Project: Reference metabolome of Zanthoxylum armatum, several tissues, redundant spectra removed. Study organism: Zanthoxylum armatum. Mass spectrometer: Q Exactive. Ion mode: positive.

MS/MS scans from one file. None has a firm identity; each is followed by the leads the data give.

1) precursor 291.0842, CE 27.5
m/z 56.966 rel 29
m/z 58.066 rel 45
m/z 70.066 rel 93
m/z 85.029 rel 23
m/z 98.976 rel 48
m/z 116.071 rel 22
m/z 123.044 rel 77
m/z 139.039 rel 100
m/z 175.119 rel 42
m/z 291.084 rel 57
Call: Small ions: 139.039 C7H7O3+, 123.044 C7H7O2+, 116.071 C5H10NO2+, 85.029 C4H5O2+. No formula scored well. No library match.

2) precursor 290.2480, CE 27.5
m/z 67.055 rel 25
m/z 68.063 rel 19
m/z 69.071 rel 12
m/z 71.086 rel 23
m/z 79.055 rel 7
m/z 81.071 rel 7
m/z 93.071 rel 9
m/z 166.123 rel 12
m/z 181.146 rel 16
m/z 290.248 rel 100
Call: A weak lead: FA 14:4 amide of 2-methylbutylamine, C19H31NO, [M+H]+. (p = 0.78).
Fragment ions: 67.055 C5H7+ | 69.071 C5H9+ | 71.086 C5H11+ | 79.055 C6H7+ | 81.071 C6H9+ | 93.071 C7H9+ | 166.123 C10H16NO+ | 290.248 C19H32NO+ (precursor)

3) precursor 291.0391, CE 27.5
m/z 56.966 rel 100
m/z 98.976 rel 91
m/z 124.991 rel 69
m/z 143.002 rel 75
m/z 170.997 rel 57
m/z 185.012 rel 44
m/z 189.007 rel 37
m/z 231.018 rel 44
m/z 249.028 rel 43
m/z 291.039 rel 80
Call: Likely calcium adduct ion: CaC9H15O8+. (p = 0.93)

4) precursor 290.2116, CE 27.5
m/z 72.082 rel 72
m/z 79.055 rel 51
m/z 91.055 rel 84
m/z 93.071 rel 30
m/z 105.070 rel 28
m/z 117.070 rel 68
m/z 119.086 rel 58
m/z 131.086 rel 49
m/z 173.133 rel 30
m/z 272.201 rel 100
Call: Ion C18H28NO2+, likely [M+H]+ of C18H27NO2; structure open. (p = 0.85).
Candidates, with the chance of each: Hydroxy-gamma-sanshool, CC=CC=CC=CCCC=CC=CC(=O)NCC(C)(C)O as [M+H]+ (30%) | CCC(O)C=CC=CCCC=CC=CC(=O)NCC(C)(C)O as [M+H-H2O]+ (4%) | something else (66%)
Fragment ions: 72.082 C4H10N+ | 79.055 C6H7+ | 91.055 C7H7+ | 93.071 C7H9+ | 105.070 C8H9+ | 117.070 C9H9+ | 119.086 C9H11+ | 131.086 C10H11+ | 173.133 C13H17+ | 272.201 C18H26NO+ loss of H2O

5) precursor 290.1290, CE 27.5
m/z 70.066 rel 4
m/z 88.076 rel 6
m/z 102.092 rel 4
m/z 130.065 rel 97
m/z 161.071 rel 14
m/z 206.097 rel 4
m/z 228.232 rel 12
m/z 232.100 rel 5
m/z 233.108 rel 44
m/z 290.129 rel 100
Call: Ion C18H16N3O+, likely [M+H]+ of C18H15N3O; structure open. (p = 0.89).
Fragment ions: 70.066 C4H8N+ | 130.065 C9H8N+ | 161.071 C9H9N2O+ | 206.097 C15H12N+ loss of C3H4N2O | 233.108 C16H13N2+ loss of C2H3NO | 290.129 C18H16N3O+ (precursor)

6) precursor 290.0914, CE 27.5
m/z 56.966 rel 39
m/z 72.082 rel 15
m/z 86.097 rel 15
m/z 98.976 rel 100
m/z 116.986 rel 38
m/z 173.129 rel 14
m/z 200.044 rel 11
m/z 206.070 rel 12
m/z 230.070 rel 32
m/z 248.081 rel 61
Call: Mass differences fit C2H2O to 248.081, C2H4O2 to 230.070. Small ions: 173.129 C8H17N2O2+, 86.097 C5H12N+. No formula scored well. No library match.

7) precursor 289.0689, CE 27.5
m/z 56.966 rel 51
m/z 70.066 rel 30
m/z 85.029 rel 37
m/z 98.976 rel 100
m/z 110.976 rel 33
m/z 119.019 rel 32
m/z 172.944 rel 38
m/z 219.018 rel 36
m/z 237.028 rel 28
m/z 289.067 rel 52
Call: Small ions: 85.029 C4H5O2+. No formula scored well. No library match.

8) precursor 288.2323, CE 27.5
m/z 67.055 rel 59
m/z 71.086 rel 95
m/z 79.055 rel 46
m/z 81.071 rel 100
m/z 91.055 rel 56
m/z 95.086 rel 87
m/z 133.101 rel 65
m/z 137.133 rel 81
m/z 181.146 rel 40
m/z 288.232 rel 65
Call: A weak lead: FA 14:5 amide of 2-methylbutylamine, C19H29NO, [M+H]+. (p = 0.80).
Fragment ions: 67.055 C5H7+ | 71.086 C5H11+ | 79.055 C6H7+ | 81.071 C6H9+ | 91.055 C7H7+ | 95.086 C7H11+ | 133.101 C10H13+ | 137.133 C10H17+ | 288.232 C19H30NO+ (precursor)

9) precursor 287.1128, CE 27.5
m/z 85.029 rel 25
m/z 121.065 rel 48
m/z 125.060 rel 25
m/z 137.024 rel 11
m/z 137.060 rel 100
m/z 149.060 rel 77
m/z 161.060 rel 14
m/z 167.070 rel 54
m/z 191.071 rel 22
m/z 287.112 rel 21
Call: Mass differences fit C6H10O5 to 125.060. Small ions: 125.060 C7H9O2+, 121.065 C8H9O+, 85.029 C4H5O2+. No formula scored well. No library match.

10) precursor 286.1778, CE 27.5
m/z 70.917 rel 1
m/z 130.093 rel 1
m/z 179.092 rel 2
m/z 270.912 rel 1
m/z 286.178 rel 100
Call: Tentative composition C16H25NNaO2+. (p = 0.54).
Candidates for C16H25NO2 [M+Na]+, with the chance of each: Tramadol, COc1cccc(C2(O)CCCCC2CN(C)C)c1 (11%) | something else (89%)

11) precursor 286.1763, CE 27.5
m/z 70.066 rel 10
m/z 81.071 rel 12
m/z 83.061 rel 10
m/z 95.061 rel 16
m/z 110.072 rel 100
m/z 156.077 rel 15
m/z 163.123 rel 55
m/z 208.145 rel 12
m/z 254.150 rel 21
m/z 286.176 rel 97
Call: Ion C13H24N3O4+, likely [M+H]+ of C13H23N3O4; structure open. Likely class: Carboxylic acids and derivatives. (p = 0.80).
Fragment ions: 70.066 C4H8N+ | 81.071 C6H9+ | 83.061 C4H7N2+ | 95.061 C5H7N2+ | 110.072 C5H8N3+ | 156.077 C6H10N3O2+ | 163.123 C10H15N2+ | 208.145 C11H18N3O+ loss of C2H6O3 | 254.150 C12H20N3O3+ loss of CH4O | 286.176 C13H24N3O4+ (precursor)

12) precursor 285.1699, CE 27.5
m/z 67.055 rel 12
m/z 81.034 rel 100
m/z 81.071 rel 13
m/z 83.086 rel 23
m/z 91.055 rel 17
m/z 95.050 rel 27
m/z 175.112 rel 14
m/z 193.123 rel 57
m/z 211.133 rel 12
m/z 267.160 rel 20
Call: Ion C15H25O5+, likely [M+H]+ of C15H24O5; structure open. Likely class: Fatty Acyls. (p = 0.72).
Candidates for C15H24O5 [M+H]+, with the chance of each: O=C(CCCCCCCc1ccco1)OCC(O)CO (in silico) (11%) | CCC=CCC1C(=O)CCC1CC(=O)OCC(O)CO (10%) | something else (79%)
Fragment ions: 67.055 C5H7+ | 81.034 C5H5O+ | 81.071 C6H9+ | 83.086 C6H11+ | 91.055 C7H7+ | 95.050 C6H7O+ | 175.112 C12H15O+ | 193.123 C12H17O2+ loss of C3H8O3 | 211.133 C12H19O3+ loss of C3H6O2 | 267.160 C15H23O4+ loss of H2O

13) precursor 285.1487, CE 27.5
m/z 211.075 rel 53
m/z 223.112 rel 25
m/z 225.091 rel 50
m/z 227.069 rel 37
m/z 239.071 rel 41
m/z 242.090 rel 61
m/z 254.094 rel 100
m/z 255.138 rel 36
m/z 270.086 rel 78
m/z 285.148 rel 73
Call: Composition C18H21O3+; not identified further.

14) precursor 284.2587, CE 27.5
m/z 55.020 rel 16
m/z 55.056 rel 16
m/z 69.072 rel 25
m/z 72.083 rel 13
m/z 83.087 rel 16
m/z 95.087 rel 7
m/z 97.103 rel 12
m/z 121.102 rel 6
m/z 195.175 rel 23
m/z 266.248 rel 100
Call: Ion C17H34NO2+, likely [M+H]+ of C17H33NO2; structure open. (p = 0.80).
Fragment ions: 121.102 C9H13+ | 195.175 C13H23O+ loss of C4H11NO | 266.248 C17H32NO+ loss of H2O

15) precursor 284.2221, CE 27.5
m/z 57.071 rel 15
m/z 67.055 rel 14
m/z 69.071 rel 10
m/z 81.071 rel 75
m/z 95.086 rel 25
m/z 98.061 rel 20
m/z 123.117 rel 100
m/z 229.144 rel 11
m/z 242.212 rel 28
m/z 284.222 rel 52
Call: Ion C16H30NO3+, likely [M+H]+ of C16H29NO3; structure open. (p = 0.75).
Fragment ions: 57.071 C4H9+ | 67.055 C5H7+ | 69.071 C5H9+ | 81.071 C6H9+ | 95.086 C7H11+ | 98.061 C5H8NO+ | 123.117 C9H15+ | 242.212 C14H28NO2+ loss of C2H2O | 284.222 C16H30NO3+ (precursor)
